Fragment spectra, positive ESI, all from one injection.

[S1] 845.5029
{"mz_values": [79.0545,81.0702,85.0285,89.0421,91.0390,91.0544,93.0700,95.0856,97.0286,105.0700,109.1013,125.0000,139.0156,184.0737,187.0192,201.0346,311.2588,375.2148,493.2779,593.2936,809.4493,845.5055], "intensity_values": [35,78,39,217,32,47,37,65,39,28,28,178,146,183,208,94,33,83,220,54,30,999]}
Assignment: Small ions: 109.1013 C8H13+, 105.0700 C8H9+, 97.0286 C5H5O2+, 95.0856 C7H11+, 93.0700 C7H9+, 91.0544 C7H7+, 91.0390 C3H7O3+, 85.0285 C4H5O2+, 81.0702 C6H9+, 79.0545 C6H7+. Often a marker: 91.0544 (benzyl or tropylium); isomers are possible. Retention time: 10.7 min.

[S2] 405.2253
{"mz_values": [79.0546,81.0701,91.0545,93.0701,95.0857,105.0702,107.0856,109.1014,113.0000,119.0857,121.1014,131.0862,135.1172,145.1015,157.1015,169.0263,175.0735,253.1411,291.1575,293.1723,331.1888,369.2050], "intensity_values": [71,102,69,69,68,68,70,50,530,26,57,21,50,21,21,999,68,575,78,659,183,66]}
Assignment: Best ion formula, uncertain: C21H34NaO6+. This ion alone may not settle the call. Estimated probability 0.62. Retention time: 10.7 min.
Peaks: 331.1888 C18H28NaO4+; 293.1723 C15H26NaO4+; 291.1575 C15H24NaO4+; 253.1411 C12H22NaO4+; 175.0735 C9H12NaO2+; 135.1172 C10H15+; 121.1014 C9H13+; 109.1014 C8H13+; 107.0856 C8H11+; 105.0702 C8H9+; 95.0857 C7H11+; 93.0701 C7H9+; 91.0545 C7H7+; 81.0701 C6H9+; 79.0546 C6H7+

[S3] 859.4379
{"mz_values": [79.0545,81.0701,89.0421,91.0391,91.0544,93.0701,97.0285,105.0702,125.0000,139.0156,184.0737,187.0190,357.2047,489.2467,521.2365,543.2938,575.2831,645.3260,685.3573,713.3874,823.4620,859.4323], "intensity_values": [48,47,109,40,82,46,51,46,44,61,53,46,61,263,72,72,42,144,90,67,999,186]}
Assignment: Neutral losses: HCl to 823.4620. Small ions: 97.0285 C5H5O2+, 91.0544 C7H7+. Retention time: 10.7 min.

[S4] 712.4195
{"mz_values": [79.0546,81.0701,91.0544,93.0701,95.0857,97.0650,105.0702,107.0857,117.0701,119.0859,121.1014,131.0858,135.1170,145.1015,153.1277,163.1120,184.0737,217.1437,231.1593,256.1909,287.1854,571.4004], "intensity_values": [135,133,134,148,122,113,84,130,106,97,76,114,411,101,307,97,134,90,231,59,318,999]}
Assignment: Ranked ion formulas (unconfirmed): C37H63NO10P+ (score 0.43, explains 100%). Neutral losses: C2H8NO4P to 571.4004. Small ions: 163.1120 C11H15O+, 153.1277 C10H17O+, 145.1015 C11H13+, 135.1170 C10H15+, 131.0858 C10H11+, 121.1014 C9H13+, 119.0859 C9H11+, 117.0701 C9H9+, 107.0857 C8H11+, 105.0702 C8H9+, 97.0650 C6H9O+, 95.0857 C7H11+, 93.0701 C7H9+, 91.0544 C7H7+, 81.0701 C6H9+, 79.0546 C6H7+. Retention time: 10.8 min.

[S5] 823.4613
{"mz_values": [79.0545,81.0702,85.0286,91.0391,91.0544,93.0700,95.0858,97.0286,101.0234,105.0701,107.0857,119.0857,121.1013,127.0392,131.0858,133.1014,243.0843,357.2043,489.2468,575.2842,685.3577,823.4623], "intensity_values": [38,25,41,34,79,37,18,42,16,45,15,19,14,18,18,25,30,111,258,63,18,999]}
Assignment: Small ions: 133.1014 C10H13+, 131.0858 C10H11+, 127.0392 C6H7O3+, 121.1013 C9H13+, 119.0857 C9H11+, 107.0857 C8H11+, 105.0701 C8H9+, 101.0234 C4H5O3+, 97.0286 C5H5O2+, 95.0858 C7H11+, 93.0700 C7H9+, 91.0544 C7H7+, 91.0391 C3H7O3+, 85.0286 C4H5O2+, 81.0702 C6H9+, 79.0545 C6H7+. Often a marker: 91.0544 (benzyl or tropylium); isomers are possible. Retention time: 10.8 min.

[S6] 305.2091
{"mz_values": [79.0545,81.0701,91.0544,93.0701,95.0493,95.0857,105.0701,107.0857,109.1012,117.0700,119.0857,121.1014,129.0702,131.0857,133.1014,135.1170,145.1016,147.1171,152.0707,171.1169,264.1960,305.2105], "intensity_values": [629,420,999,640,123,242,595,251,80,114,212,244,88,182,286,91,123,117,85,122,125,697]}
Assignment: Small ions: 135.1170 C10H15+, 121.1014 C9H13+, 109.1012 C8H13+, 107.0857 C8H11+, 105.0701 C8H9+, 95.0857 C7H11+, 95.0493 C6H7O+, 93.0701 C7H9+, 91.0544 C7H7+, 81.0701 C6H9+, 79.0545 C6H7+. Often a marker: 91.0544 (benzyl or tropylium); isomers are possible. Retention time: 10.8 min.

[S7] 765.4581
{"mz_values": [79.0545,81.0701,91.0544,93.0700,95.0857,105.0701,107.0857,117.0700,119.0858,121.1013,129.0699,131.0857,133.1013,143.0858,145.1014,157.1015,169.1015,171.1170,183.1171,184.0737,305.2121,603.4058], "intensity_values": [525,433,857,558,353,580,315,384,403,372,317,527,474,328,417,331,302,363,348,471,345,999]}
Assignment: Neutral losses: C6H10O5 to 603.4058. Small ions: 171.1170 C13H15+, 169.1015 C13H13+, 157.1015 C12H13+, 145.1014 C11H13+, 143.0858 C11H11+, 133.1013 C10H13+, 131.0857 C10H11+, 129.0699 C10H9+, 121.1013 C9H13+, 119.0858 C9H11+, 117.0700 C9H9+, 107.0857 C8H11+, 105.0701 C8H9+, 95.0857 C7H11+, 93.0700 C7H9+, 91.0544 C7H7+, 81.0701 C6H9+, 79.0545 C6H7+. Often a marker: 91.0544 (benzyl or tropylium); isomers are possible. Retention time: 10.8 min.

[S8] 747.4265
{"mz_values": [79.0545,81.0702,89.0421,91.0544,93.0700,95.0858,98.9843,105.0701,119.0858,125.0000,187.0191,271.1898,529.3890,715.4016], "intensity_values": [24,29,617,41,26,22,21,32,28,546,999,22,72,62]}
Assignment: Ranked ion formulas (unconfirmed): C43H64NaO7S+ (score 0.12, explains 100%). Retention time: 10.8 min.

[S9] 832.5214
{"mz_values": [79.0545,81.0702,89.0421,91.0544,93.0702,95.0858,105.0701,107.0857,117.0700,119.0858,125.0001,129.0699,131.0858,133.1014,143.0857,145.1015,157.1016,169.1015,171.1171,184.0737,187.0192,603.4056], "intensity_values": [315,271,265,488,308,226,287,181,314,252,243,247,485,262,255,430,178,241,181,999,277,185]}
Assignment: Small ions: 171.1171 C13H15+, 169.1015 C13H13+, 157.1016 C12H13+, 145.1015 C11H13+, 143.0857 C11H11+, 133.1014 C10H13+, 131.0858 C10H11+, 129.0699 C10H9+, 119.0858 C9H11+, 117.0700 C9H9+, 107.0857 C8H11+, 105.0701 C8H9+, 95.0858 C7H11+, 93.0702 C7H9+, 91.0544 C7H7+, 81.0702 C6H9+, 79.0545 C6H7+. Often a marker: 91.0544 (benzyl or tropylium); isomers are possible. Retention time: 10.8 min.

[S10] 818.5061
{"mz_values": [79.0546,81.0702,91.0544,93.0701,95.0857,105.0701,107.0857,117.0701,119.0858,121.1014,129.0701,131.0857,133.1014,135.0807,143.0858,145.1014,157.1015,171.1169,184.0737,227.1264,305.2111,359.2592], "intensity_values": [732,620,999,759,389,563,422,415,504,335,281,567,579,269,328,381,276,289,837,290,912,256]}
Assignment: Small ions: 171.1169 C13H15+, 157.1015 C12H13+, 145.1014 C11H13+, 143.0858 C11H11+, 135.0807 C9H11O+, 133.1014 C10H13+, 131.0857 C10H11+, 129.0701 C10H9+, 121.1014 C9H13+, 119.0858 C9H11+, 117.0701 C9H9+, 107.0857 C8H11+, 105.0701 C8H9+, 95.0857 C7H11+, 93.0701 C7H9+, 91.0544 C7H7+, 81.0702 C6H9+, 79.0546 C6H7+. Often a marker: 91.0544 (benzyl or tropylium); isomers are possible. Retention time: 10.9 min.

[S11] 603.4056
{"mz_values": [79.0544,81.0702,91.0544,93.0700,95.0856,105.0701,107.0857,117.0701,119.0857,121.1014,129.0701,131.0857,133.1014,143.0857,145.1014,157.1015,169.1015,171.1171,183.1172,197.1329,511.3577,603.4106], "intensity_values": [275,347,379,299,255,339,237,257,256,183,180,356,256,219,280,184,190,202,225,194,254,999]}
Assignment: Ranked ion formulas (unconfirmed): C39H55O5+ (score 0.88, explains 100%). Top candidate: [M+H]+ of C39H54O5. Assuming C39H55O5+: main product ions: 511.3577 C36H47O2+, 197.1329 C15H17+, 183.1172 C14H15+, 171.1171 C13H15+, 169.1015 C13H13+, 157.1015 C12H13+, 145.1014 C11H13+, 143.0857 C11H11+, 133.1014 C10H13+, 131.0857 C10H11+, 129.0701 C10H9+, 121.1014 C9H13+, 119.0857 C9H11+, 117.0701 C9H9+, 107.0857 C8H11+, 105.0701 C8H9+, 95.0856 C7H11+, 93.0700 C7H9+, 91.0544 C7H7+, 81.0702 C6H9+, 79.0544 C6H7+. Retention time: 10.9 min.

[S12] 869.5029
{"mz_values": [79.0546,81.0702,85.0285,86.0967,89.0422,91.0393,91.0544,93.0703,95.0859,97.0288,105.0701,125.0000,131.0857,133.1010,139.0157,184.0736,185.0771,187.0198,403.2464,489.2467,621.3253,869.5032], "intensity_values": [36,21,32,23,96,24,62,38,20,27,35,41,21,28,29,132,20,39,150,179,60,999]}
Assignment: Small ions: 133.1010 C10H13+, 131.0857 C10H11+, 105.0701 C8H9+, 97.0288 C5H5O2+, 95.0859 C7H11+, 93.0703 C7H9+, 91.0544 C7H7+, 91.0393 C3H7O3+, 86.0967 C5H12N+, 85.0285 C4H5O2+, 81.0702 C6H9+, 79.0546 C6H7+. Often a marker: 91.0544 (benzyl or tropylium); isomers are possible. Retention time: 10.9 min.

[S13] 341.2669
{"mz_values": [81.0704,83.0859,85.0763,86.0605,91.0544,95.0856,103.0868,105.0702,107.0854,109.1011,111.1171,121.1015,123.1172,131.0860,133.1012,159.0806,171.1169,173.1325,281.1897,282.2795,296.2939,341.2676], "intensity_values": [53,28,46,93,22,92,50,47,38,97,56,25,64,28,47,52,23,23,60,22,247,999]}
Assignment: The ion is C18H38NaO4+. This ion alone may not settle the call. Retention time: 10.9 min.

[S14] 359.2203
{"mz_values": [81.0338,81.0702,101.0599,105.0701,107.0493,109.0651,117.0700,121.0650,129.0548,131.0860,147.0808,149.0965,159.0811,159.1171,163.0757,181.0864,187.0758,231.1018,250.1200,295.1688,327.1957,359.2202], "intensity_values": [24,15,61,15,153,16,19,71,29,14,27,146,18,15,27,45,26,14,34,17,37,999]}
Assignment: Likely formula C22H30O4 ([M+H]+, ion C22H31O4+). Estimated probability 0.76. Retention time: 10.9 min.
Peaks: 359.2202 C22H31O4+ (precursor); 327.1957 C21H27O3+; 295.1688 C20H23O2+; 250.1200 C14H18O4+•; 231.1018 C14H15O3+; 187.0758 C12H11O2+; 181.0864 C10H13O3+; 163.0757 C10H11O2+; 159.1171 C12H15+; 159.0811 C11H11O+; 149.0965 C10H13O+; 147.0808 C10H11O+; 131.0860 C10H11+; 129.0548 C6H9O3+; 121.0650 C8H9O+; 117.0700 C9H9+; 109.0651 C7H9O+; 107.0493 C7H7O+; 105.0701 C8H9+; 101.0599 C5H9O2+; 81.0702 C6H9+; 81.0338 C5H5O+

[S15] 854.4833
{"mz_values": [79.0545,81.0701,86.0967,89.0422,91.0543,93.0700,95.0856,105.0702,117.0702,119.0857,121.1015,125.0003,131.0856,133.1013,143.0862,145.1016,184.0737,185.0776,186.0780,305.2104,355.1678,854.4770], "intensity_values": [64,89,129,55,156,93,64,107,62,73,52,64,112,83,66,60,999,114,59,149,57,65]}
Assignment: Small ions: 145.1016 C11H13+, 143.0862 C11H11+, 133.1013 C10H13+, 131.0856 C10H11+, 121.1015 C9H13+, 119.0857 C9H11+, 117.0702 C9H9+, 105.0702 C8H9+, 95.0856 C7H11+, 93.0700 C7H9+, 91.0543 C7H7+, 86.0967 C5H12N+, 81.0701 C6H9+, 79.0545 C6H7+. Often a marker: 91.0543 (benzyl or tropylium); isomers are possible. Retention time: 10.9 min.

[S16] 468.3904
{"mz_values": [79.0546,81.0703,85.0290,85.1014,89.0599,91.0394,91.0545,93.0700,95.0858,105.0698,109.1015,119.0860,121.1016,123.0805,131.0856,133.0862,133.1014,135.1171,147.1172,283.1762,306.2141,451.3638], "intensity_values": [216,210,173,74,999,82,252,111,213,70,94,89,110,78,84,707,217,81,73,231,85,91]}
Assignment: Likely formula C24H50O7 ([M+NH4]+, ion C24H54NO7+). Likely class: Organooxygen compounds. This scan alone may not settle the call. Estimated probability 0.76. Retention time: 10.9 min.
Peaks: 451.3638 C24H51O7+; 283.1762 C12H27O7+; 147.1172 C11H15+; 135.1171 C10H15+; 133.1014 C10H13+; 131.0856 C10H11+; 123.0805 C8H11O+; 121.1016 C9H13+; 119.0860 C9H11+; 109.1015 C8H13+; 105.0698 C8H9+; 95.0858 C7H11+; 93.0700 C7H9+; 91.0545 C7H7+; 91.0394 C3H7O3+; 85.1014 C6H13+; 85.0290 C4H5O2+; 81.0703 C6H9+; 79.0546 C6H7+
Candidates for C24H50O7 [M+NH4]+, with the chance of each: Hexaethylene glycol monododecyl ether, CCCCCCCCCCCCOCCOCCOCCOCCOCCOCCO 0.30; CCCCCCCCCCC(C)OCCOCCOCCOCCOCCOCCO (in silico) 0.04; none of these 0.66

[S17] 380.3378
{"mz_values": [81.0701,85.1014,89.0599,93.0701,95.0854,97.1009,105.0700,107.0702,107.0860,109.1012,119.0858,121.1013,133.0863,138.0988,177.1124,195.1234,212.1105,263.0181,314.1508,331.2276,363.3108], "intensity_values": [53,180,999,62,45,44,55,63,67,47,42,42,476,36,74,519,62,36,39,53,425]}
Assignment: Likely 3,6,9,12-Tetraoxatetracosan-1-ol, CCCCCCCCCCCCOCCOCCOCCOCCO or a close isomer (C20H42O5, [M+NH4]+). Estimated probability 0.81. Retention time: 10.9 min.
Peaks: 363.3108 C20H43O5+; 195.1234 C8H19O5+; 121.1013 C9H13+; 119.0858 C9H11+; 109.1012 C8H13+; 107.0860 C8H11+; 107.0702 C4H11O3+; 105.0700 C8H9+; 97.1009 C7H13+; 95.0854 C7H11+; 93.0701 C7H9+; 85.1014 C6H13+; 81.0701 C6H9+
Candidates for C20H42O5 [M+NH4]+, with the chance of each: 3,6,9,12-Tetraoxatetracosan-1-ol, CCCCCCCCCCCCOCCOCCOCCOCCO 0.81; 2-[2-[2-[2-(3-methylundecoxy)ethoxy]ethoxy]ethoxy]ethanol, CCCCCCCCC(C)CCOCCOCCOCCOCCO 0.06; none of these 0.13

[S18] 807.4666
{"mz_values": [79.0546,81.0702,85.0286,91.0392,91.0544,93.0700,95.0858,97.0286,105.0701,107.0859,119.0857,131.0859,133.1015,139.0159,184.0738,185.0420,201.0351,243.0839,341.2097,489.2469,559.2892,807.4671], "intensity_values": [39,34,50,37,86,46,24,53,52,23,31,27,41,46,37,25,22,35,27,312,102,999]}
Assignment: Small ions: 133.1015 C10H13+, 131.0859 C10H11+, 119.0857 C9H11+, 107.0859 C8H11+, 105.0701 C8H9+, 97.0286 C5H5O2+, 95.0858 C7H11+, 93.0700 C7H9+, 91.0544 C7H7+, 91.0392 C3H7O3+, 85.0286 C4H5O2+, 81.0702 C6H9+, 79.0546 C6H7+. Often a marker: 91.0544 (benzyl or tropylium); isomers are possible. Retention time: 10.9 min.

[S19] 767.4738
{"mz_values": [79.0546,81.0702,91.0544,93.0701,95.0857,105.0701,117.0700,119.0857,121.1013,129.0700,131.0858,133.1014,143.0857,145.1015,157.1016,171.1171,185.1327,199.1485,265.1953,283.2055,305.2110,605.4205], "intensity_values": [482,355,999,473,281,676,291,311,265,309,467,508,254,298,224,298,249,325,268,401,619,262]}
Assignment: Neutral losses: C6H10O5 to 605.4205. Small ions: 171.1171 C13H15+, 157.1016 C12H13+, 145.1015 C11H13+, 143.0857 C11H11+, 133.1014 C10H13+, 131.0858 C10H11+, 129.0700 C10H9+, 121.1013 C9H13+, 119.0857 C9H11+, 117.0700 C9H9+, 105.0701 C8H9+, 95.0857 C7H11+, 93.0701 C7H9+, 91.0544 C7H7+, 81.0702 C6H9+, 79.0546 C6H7+. Often a marker: 91.0544 (benzyl or tropylium); isomers are possible. Retention time: 10.9 min.

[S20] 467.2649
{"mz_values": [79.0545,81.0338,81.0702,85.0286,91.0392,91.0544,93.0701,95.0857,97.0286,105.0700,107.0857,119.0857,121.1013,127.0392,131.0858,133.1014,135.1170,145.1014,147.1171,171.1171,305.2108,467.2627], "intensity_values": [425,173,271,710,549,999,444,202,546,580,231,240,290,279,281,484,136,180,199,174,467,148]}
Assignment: Probably MGMG 16:4, C25H40O9, as [M+H-H2O]+. Estimated probability 0.78. Retention time: 11.0 min.
Peaks: 467.2627 C25H39O8+ (precursor); 305.2108 C19H29O3+; 171.1171 C13H15+; 147.1171 C11H15+; 145.1014 C11H13+; 135.1170 C10H15+; 133.1014 C10H13+; 131.0858 C10H11+; 127.0392 C6H7O3+; 121.1013 C9H13+; 119.0857 C9H11+; 107.0857 C8H11+; 105.0700 C8H9+; 97.0286 C5H5O2+; 95.0857 C7H11+; 93.0701 C7H9+; 91.0544 C7H7+; 91.0392 C3H7O3+; 85.0286 C4H5O2+; 81.0702 C6H9+; 81.0338 C5H5O+; 79.0545 C6H7+

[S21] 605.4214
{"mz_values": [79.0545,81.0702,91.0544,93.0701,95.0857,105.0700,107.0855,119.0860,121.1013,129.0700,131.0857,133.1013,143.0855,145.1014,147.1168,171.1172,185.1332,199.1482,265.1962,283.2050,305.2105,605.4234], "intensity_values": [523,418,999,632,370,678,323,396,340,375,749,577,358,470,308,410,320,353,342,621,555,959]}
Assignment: Best ion formula, uncertain: C30H62NaO10+. This ion alone may not settle the call. Estimated probability 0.50. Retention time: 11.0 min.
Peaks: 605.4234 C30H62NaO10+ (precursor); 305.2105 C19H29O3+; 283.2050 C20H27O+; 265.1962 C20H25+; 199.1482 C15H19+; 185.1332 C14H17+; 171.1172 C13H15+; 147.1168 C11H15+; 145.1014 C11H13+; 143.0855 C11H11+; 133.1013 C10H13+; 131.0857 C10H11+; 129.0700 C10H9+; 121.1013 C9H13+; 119.0860 C9H11+; 107.0855 C8H11+; 105.0700 C8H9+; 95.0857 C7H11+; 93.0701 C7H9+; 91.0544 C7H7+; 81.0702 C6H9+; 79.0545 C6H7+

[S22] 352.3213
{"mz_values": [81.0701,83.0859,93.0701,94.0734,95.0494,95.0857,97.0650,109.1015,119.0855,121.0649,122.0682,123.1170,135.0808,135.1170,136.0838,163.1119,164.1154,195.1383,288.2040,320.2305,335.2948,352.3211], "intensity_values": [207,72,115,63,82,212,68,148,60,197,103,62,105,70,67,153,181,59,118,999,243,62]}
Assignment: Best ion formula, uncertain: C22H42NO2+. Much of the strong signal is not assigned to this ion. Retention time: 11.0 min.

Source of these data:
Species: Pseudo-nitzschia delicatissima
MS platform: Q-Exactive
Material: culture dissolved organic matter
Extract: unfiltered
Dataset: Pseudonitzschia Metabolomes
